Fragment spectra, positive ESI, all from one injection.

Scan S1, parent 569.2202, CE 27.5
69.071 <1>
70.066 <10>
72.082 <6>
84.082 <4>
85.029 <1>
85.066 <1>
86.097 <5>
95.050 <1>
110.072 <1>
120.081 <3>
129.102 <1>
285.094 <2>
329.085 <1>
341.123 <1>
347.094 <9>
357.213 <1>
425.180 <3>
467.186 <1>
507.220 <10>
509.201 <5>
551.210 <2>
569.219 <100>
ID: Neutral losses: H2O to 551.210, C2H4O2 to 509.201. Small ions: 129.102 C6H13N2O+, 120.081 C8H10N+, 110.072 C5H8N3+, 95.050 C6H7O+, 86.097 C5H12N+, 85.029 C4H5O2+. No formula scored well. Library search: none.

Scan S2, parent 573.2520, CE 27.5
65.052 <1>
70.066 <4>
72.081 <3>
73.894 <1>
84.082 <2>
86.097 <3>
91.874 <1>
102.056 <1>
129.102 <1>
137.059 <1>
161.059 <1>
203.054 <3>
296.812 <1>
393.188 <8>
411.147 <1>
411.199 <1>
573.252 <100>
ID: Neutral losses: C6H10O5 to 411.199, C6H12O6 to 393.188. Small ions: 129.102 C6H13N2O+, 86.097 C5H12N+. No formula scored well. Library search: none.

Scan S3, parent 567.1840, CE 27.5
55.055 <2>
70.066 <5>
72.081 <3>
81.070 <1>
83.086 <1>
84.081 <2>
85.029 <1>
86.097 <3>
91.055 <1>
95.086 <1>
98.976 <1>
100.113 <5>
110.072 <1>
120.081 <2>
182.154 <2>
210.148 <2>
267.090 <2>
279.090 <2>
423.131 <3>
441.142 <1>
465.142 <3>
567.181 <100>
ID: Small ions: 120.081 C8H10N+, 110.072 C5H8N3+, 100.113 C6H14N+, 95.086 C7H11+, 91.055 C7H7+, 86.097 C5H12N+, 85.029 C4H5O2+, 84.081 C5H10N+, 83.086 C6H11+, 81.070 C6H9+. No formula scored well. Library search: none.

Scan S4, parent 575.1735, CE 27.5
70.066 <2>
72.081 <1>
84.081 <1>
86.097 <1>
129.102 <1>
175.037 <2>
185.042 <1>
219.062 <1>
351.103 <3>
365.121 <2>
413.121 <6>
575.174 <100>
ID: Neutral losses: C6H10O5 to 413.121. Small ions: 129.102 C6H13N2O+, 86.097 C5H12N+, 84.081 C5H10N+. No formula scored well. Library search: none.

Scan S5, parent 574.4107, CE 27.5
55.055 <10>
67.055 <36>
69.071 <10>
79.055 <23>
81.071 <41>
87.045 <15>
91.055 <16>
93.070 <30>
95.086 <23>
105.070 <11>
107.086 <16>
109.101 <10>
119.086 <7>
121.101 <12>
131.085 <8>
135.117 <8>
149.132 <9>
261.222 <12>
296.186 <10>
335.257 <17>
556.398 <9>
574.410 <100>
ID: Tentative composition C34H56NO6+. Estimated probability 0.84.
Annotated peaks: m/z 574.410 C34H56NO6+ precursor; m/z 296.186 C16H26NO4+; m/z 261.222 C18H29O+; m/z 149.132 C11H17+; m/z 135.117 C10H15+; m/z 131.085 C10H11+; m/z 121.101 C9H13+; m/z 119.086 C9H11+; m/z 109.101 C8H13+; m/z 107.086 C8H11+; m/z 105.070 C8H9+; m/z 95.086 C7H11+; m/z 93.070 C7H9+; m/z 91.055 C7H7+; m/z 87.045 C4H7O2+; m/z 81.071 C6H9+; m/z 79.055 C6H7+; m/z 69.071 C5H9+; m/z 67.055 C5H7+; m/z 55.055 C4H7+

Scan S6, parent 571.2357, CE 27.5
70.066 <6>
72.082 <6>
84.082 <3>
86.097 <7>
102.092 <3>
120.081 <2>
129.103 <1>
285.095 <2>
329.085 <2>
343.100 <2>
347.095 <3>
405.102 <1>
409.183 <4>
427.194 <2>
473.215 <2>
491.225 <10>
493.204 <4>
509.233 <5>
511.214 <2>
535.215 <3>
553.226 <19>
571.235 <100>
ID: Tentative composition C32H32FN4O5+. Estimated probability 0.57.
Annotated peaks: m/z 571.235 C32H32FN4O5+ precursor; m/z 553.226 C32H30FN4O4+; m/z 535.215 C32H28FN4O3+; m/z 511.214 C30H28FN4O3+; m/z 493.204 C30H26FN4O2+; m/z 473.215 C31H26FN4+; m/z 409.183 C26H22FN4+; m/z 347.095 C19H12FN4O2+; m/z 343.100 C20H12FN4O+; m/z 329.085 C19H10FN4O+; m/z 129.103 C6H13N2O+; m/z 102.092 C5H12NO+; m/z 86.097 C5H12N+; m/z 84.082 C5H10N+; m/z 72.082 C4H10N+; m/z 70.066 C4H8N+

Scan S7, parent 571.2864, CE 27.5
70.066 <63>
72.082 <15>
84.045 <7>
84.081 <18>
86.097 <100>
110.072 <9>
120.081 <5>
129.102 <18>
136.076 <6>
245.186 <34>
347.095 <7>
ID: Small ions: 136.076 C8H10NO+, 129.102 C6H13N2O+, 110.072 C5H8N3+, 86.097 C5H12N+, 84.081 C5H10N+. No formula scored well. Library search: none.

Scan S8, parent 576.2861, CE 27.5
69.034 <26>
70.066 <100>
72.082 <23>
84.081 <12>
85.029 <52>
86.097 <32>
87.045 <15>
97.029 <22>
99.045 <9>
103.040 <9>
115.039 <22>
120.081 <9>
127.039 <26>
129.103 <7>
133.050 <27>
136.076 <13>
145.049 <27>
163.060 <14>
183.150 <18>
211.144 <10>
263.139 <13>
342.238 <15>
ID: Small ions: 136.076 C8H10NO+, 133.050 C5H9O4+, 129.103 C6H13N2O+, 127.039 C6H7O3+, 120.081 C8H10N+, 115.039 C5H7O3+, 103.040 C4H7O3+, 99.045 C5H7O2+, 97.029 C5H5O2+, 87.045 C4H7O2+, 86.097 C5H12N+, 85.029 C4H5O2+, 84.081 C5H10N+. No formula scored well. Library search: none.

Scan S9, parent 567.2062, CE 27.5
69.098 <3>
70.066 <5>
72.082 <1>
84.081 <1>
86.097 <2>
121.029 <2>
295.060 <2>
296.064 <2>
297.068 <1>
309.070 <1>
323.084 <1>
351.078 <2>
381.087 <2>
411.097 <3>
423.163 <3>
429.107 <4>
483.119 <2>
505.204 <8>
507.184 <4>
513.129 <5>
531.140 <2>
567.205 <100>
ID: Small ions: 86.097 C5H12N+, 84.081 C5H10N+. No formula scored well. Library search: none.

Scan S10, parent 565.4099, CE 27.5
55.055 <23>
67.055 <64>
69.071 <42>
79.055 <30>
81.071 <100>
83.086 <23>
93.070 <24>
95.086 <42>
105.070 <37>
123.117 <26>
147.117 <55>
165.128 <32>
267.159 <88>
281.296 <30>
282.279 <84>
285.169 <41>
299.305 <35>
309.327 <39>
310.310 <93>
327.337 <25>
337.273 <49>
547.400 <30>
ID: Tentative composition C33H57O7+. Estimated probability 0.87.
Annotated peaks: m/z 547.400 C33H55O6+; m/z 285.169 C15H25O5+; m/z 267.159 C15H23O4+; m/z 165.128 C11H17O+; m/z 147.117 C11H15+; m/z 123.117 C9H15+; m/z 105.070 C8H9+; m/z 95.086 C7H11+; m/z 93.070 C7H9+; m/z 83.086 C6H11+; m/z 81.071 C6H9+; m/z 79.055 C6H7+; m/z 69.071 C5H9+; m/z 67.055 C5H7+; m/z 55.055 C4H7+

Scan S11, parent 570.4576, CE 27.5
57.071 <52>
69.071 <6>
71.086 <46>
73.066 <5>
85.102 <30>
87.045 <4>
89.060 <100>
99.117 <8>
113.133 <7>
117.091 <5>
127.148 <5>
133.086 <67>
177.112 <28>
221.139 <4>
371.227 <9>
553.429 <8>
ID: [M+NH4]+ of C29H60O9; a weak lead is CCCCCCCCCCCCCOCCOCCOCCOCCOCCOCCOCCOCCO or something close to it. Likely class: Organooxygen compounds. Estimated probability 0.52.
Ranked candidates for C29H60O9 [M+NH4]+: 0.41 CCCCCCCCCCCCCOCCOCCOCCOCCOCCOCCOCCOCCO; 0.10 CC(C)CCCCCCCCCCOCCOCCOCCOCCOCCOCCOCCOCCO; 0.49 not listed
Annotated peaks: m/z 371.227 C16H35O9+; m/z 221.139 C10H21O5+; m/z 177.112 C8H17O4+; m/z 133.086 C6H13O3+; m/z 127.148 C9H19+; m/z 117.091 C6H13O2+; m/z 113.133 C8H17+; m/z 99.117 C7H15+; m/z 89.060 C4H9O2+; m/z 87.045 C4H7O2+; m/z 85.102 C6H13+; m/z 73.066 C4H9O+; m/z 71.086 C5H11+; m/z 69.071 C5H9+; m/z 57.071 C4H9+

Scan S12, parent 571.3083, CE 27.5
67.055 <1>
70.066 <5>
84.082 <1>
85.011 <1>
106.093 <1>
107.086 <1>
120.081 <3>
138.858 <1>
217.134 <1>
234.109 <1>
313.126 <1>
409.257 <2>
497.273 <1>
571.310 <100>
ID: Neutral losses: C6H10O5 to 409.257. Small ions: 120.081 C8H10N+. No formula scored well. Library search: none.

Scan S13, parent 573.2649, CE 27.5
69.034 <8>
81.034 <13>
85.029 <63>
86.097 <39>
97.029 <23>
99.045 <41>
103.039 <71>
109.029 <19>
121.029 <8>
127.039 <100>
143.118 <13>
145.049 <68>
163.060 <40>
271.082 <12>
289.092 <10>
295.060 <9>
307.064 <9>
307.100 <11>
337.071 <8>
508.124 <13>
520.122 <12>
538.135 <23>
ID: Small ions: 163.060 C6H11O5+, 143.118 C7H15N2O+, 127.039 C6H7O3+, 109.029 C6H5O2+, 103.039 C4H7O3+, 99.045 C5H7O2+, 97.029 C5H5O2+, 86.097 C5H12N+, 85.029 C4H5O2+. Candidate ion formulas, none certain: C26H41N2O12+ 0.13. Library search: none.

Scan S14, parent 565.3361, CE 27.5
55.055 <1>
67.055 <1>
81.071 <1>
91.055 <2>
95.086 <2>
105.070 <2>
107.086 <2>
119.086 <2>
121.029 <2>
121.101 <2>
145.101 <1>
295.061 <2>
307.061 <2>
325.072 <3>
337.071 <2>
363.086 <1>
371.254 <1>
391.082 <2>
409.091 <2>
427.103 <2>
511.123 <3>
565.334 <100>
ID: Small ions: 145.101 C11H13+, 121.101 C9H13+, 119.086 C9H11+, 107.086 C8H11+, 105.070 C8H9+, 95.086 C7H11+, 91.055 C7H7+. No formula scored well. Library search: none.

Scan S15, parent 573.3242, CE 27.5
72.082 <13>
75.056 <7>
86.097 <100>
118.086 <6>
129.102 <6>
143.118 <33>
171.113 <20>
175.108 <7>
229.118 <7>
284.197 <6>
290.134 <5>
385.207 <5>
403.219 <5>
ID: Tentative composition C25H45N6O9+. Estimated probability 0.51.
Annotated peaks: m/z 403.219 C17H31N4O7+; m/z 229.118 C10H17N2O4+; m/z 175.108 C7H15N2O3+; m/z 171.113 C8H15N2O2+; m/z 143.118 C7H15N2O+; m/z 129.102 C6H13N2O+; m/z 118.086 C5H12NO2+; m/z 86.097 C5H12N+; m/z 75.056 C2H7N2O+; m/z 72.082 C4H10N+

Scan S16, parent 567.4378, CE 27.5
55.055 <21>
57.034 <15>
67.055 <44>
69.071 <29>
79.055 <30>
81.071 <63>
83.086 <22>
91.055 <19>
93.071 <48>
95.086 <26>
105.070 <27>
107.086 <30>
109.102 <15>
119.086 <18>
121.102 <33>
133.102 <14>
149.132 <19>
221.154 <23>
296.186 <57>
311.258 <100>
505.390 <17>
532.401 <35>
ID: Neutral losses: H2O + NH3 to 532.401. Small ions: 149.132 C11H17+, 133.102 C10H13+, 121.102 C9H13+, 119.086 C9H11+, 109.102 C8H13+, 107.086 C8H11+, 105.070 C8H9+, 95.086 C7H11+, 93.071 C7H9+, 81.071 C6H9+. Candidate ion formulas, none certain: C32H59N2O6+ 0.21. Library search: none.

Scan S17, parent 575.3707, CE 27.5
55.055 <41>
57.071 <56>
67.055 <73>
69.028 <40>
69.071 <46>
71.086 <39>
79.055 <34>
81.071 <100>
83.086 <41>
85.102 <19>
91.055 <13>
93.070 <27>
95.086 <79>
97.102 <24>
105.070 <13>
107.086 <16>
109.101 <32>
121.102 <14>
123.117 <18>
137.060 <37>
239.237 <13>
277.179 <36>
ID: Small ions: 123.117 C9H15+, 121.102 C9H13+, 109.101 C8H13+, 107.086 C8H11+, 105.070 C8H9+, 97.102 C7H13+, 95.086 C7H11+, 93.070 C7H9+, 91.055 C7H7+, 85.102 C6H13+, 83.086 C6H11+, 81.071 C6H9+, 79.055 C6H7+. No formula scored well. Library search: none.

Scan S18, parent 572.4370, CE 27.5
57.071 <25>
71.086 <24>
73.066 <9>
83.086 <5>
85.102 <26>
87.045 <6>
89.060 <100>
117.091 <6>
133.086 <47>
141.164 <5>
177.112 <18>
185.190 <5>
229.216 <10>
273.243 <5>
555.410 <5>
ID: [M+NH4]+ of C28H58O10; a weak lead is CCCCCCCCCCOCCOCCOCCOCCOCCOCCOCCOCCOCCO or something close to it. Likely class: Organooxygen compounds. Estimated probability 0.54.
Ranked candidates for C28H58O10 [M+NH4]+: 0.54 CCCCCCCCCCOCCOCCOCCOCCOCCOCCOCCOCCOCCO; 0.04 CC(C)CCCCCCCOCCOCCOCCOCCOCCOCCOCCOCCOCCO; 0.42 not listed
Annotated peaks: m/z 555.410 C28H59O10+; m/z 273.243 C16H33O3+; m/z 229.216 C14H29O2+; m/z 185.190 C12H25O+; m/z 177.112 C8H17O4+; m/z 141.164 C10H21+; m/z 133.086 C6H13O3+; m/z 117.091 C6H13O2+; m/z 89.060 C4H9O2+; m/z 87.045 C4H7O2+; m/z 85.102 C6H13+; m/z 83.086 C6H11+; m/z 73.066 C4H9O+; m/z 71.086 C5H11+; m/z 57.071 C4H9+

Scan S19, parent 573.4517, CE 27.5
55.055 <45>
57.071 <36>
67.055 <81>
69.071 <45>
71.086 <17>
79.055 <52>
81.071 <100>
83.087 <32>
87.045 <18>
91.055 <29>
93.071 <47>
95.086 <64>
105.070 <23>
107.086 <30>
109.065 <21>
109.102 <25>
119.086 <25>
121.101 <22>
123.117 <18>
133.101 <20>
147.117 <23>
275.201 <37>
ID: Small ions: 147.117 C11H15+, 133.101 C10H13+, 123.117 C9H15+, 121.101 C9H13+, 119.086 C9H11+, 109.102 C8H13+, 109.065 C7H9O+, 107.086 C8H11+, 105.070 C8H9+, 95.086 C7H11+, 93.071 C7H9+, 91.055 C7H7+, 87.045 C4H7O2+, 81.071 C6H9+, 79.055 C6H7+. No formula scored well. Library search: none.

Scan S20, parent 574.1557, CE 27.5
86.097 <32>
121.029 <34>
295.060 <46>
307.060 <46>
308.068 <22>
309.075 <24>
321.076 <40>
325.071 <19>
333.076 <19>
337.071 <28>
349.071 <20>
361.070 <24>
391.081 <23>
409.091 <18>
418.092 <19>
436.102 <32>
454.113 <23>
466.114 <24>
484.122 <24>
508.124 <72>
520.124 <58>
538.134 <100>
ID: C27H28NO13+; most likely C27H27NO13 as [M+H]+. No structure assigned. Estimated probability 0.82.
Annotated peaks: m/z 538.134 C27H24NO11+; m/z 520.124 C27H22NO10+; m/z 508.124 C26H22NO10+; m/z 484.122 C21H24O13+•; m/z 466.114 C24H20NO9+; m/z 454.113 C23H20NO9+; m/z 436.102 C23H18NO8+; m/z 361.070 C21H13O6+; m/z 349.071 C20H13O6+; m/z 337.071 C19H13O6+; m/z 333.076 C20H13O5+; m/z 325.071 C18H13O6+; m/z 321.076 C19H13O5+; m/z 308.068 C18H12O5+•; m/z 307.060 C18H11O5+; m/z 295.060 C17H11O5+; m/z 121.029 C7H5O2+; m/z 86.097 C5H12N+

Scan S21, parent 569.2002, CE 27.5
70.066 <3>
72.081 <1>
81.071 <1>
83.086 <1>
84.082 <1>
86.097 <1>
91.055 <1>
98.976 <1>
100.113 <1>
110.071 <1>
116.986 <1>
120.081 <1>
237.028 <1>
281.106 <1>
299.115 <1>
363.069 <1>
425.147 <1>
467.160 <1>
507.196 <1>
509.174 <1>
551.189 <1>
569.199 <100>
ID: Small ions: 120.081 C8H10N+, 110.071 C5H8N3+, 100.113 C6H14N+, 86.097 C5H12N+, 83.086 C6H11+, 81.071 C6H9+. No formula scored well. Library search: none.

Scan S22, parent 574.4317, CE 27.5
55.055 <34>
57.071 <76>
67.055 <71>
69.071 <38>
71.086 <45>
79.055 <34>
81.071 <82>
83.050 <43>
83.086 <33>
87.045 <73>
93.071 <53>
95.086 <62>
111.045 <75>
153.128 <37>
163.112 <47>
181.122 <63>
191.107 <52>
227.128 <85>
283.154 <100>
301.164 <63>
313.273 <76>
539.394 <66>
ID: Tentative composition C31H60NO8+.
Annotated peaks: m/z 301.164 C15H25O6+; m/z 283.154 C15H23O5+; m/z 227.128 C12H19O4+; m/z 191.107 C12H15O2+; m/z 181.122 C11H17O2+; m/z 163.112 C11H15O+; m/z 153.128 C10H17O+; m/z 111.045 C6H7O2+; m/z 95.086 C7H11+; m/z 93.071 C7H9+; m/z 87.045 C4H7O2+; m/z 83.086 C6H11+; m/z 83.050 C5H7O+; m/z 81.071 C6H9+; m/z 79.055 C6H7+; m/z 71.086 C5H11+; m/z 69.071 C5H9+; m/z 67.055 C5H7+; m/z 57.071 C4H9+; m/z 55.055 C4H7+
